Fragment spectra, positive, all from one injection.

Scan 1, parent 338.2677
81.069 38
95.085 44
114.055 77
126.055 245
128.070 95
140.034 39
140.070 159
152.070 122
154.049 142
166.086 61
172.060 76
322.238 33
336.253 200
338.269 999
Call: Likely CCCCCCCCCCCCCC(=O)c1c(O)c(C)n(C)c1O or a close isomer (C20H35NO3, [M+H]+). RT = 1460 s.
Annotated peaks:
- 81.069 = C6H9+
- 95.085 = C7H11+
- 114.055 = C5H8NO2+
- 128.070 = C6H10NO2+
- 140.034 = C6H6NO3+
- 140.070 = C7H10NO2+
- 152.070 = C8H10NO2+
- 154.049 = C7H8NO3+
- 166.086 = C9H12NO2+
- 322.238 = C19H32NO3+ loss of CH4
- 338.269 = C20H36NO3+ precursor
Possible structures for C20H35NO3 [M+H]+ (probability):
- CCCCCCCCCCCCCC(=O)c1c(O)c(C)n(C)c1O (18%)
- CC(C)CCCCCCCCCCC(O)=C1C(=O)C(C)N(C)C1=O (in silico) (7%)
- 3-(1-hydroxypentadecylidene)-1-methylpyrrolidine-2,4-dione, CCCCCCCCCCCCCCC(O)=C1C(=O)CN(C)C1=O (5%)
- CCC(C)CCCCCCCCCCC(O)=C1C(=O)CN(C)C1=O (4%)
- other (66%)

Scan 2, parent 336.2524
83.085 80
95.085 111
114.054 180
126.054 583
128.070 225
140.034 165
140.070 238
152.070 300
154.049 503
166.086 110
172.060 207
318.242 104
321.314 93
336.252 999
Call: Likely formula C20H33NO3 ([M+H]+, ion C20H34NO3+). RT = 1494 s.
Annotated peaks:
- 83.085 = C6H11+
- 95.085 = C7H11+
- 114.054 = C5H8NO2+
- 128.070 = C6H10NO2+
- 140.034 = C6H6NO3+
- 140.070 = C7H10NO2+
- 152.070 = C8H10NO2+
- 154.049 = C7H8NO3+
- 166.086 = C9H12NO2+
- 318.242 = C20H32NO2+ loss of H2O
- 336.252 = C20H34NO3+ precursor

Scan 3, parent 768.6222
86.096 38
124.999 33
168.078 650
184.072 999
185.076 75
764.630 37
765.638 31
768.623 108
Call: Best ion formula, uncertain: C45H87NO6P+. RT = 1500 s.
Annotated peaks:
- 168.078 = C5H15NO3P+
- 184.072 = C5H15NO4P+
- 768.623 = C45H87NO6P+ precursor

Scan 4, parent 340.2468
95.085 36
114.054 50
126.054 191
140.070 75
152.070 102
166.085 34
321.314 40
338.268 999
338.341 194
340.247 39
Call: Best ion formula, uncertain: C19H34NO4+. Much of the strong signal is not assigned to this ion. RT = 1493 s

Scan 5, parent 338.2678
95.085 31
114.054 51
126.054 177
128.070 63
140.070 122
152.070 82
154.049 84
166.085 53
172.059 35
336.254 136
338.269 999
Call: Likely CCCCCCCCCCCCCC(=O)c1c(O)c(C)n(C)c1O or a close isomer (C20H35NO3, [M+H]+). RT = 1424 s.
Annotated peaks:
- 95.085 = C7H11+
- 114.054 = C5H8NO2+
- 128.070 = C6H10NO2+
- 140.070 = C7H10NO2+
- 152.070 = C8H10NO2+
- 154.049 = C7H8NO3+
- 166.085 = C9H12NO2+
- 338.269 = C20H36NO3+ precursor
Possible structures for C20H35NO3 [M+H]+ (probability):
- CCCCCCCCCCCCCC(=O)c1c(O)c(C)n(C)c1O (19%)
- CC(C)CCCCCCCCCCC(O)=C1C(=O)C(C)N(C)C1=O (in silico) (7%)
- 3-(1-hydroxypentadecylidene)-1-methylpyrrolidine-2,4-dione, CCCCCCCCCCCCCCC(O)=C1C(=O)CN(C)C1=O (5%)
- CCC(C)CCCCCCCCCCC(O)=C1C(=O)CN(C)C1=O (4%)
- other (65%)

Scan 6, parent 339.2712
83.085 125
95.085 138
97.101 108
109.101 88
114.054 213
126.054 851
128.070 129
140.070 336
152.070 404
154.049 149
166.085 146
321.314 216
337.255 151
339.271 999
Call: [M+H]+ of C20H35NO3; a weak lead is CCCCCCCCCCCCCC(=O)c1c(O)c(C)n(C)c1O or something close to it. What was isolated is the M+1 isotope of that ion. RT = 1492 s

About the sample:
Sample origin: Melophlus (sponge)
Setting: Guam
Method: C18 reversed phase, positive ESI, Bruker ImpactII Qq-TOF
Material: frozen sponge tissue
Extract: dichloromethane-methanol (1:1)
Study: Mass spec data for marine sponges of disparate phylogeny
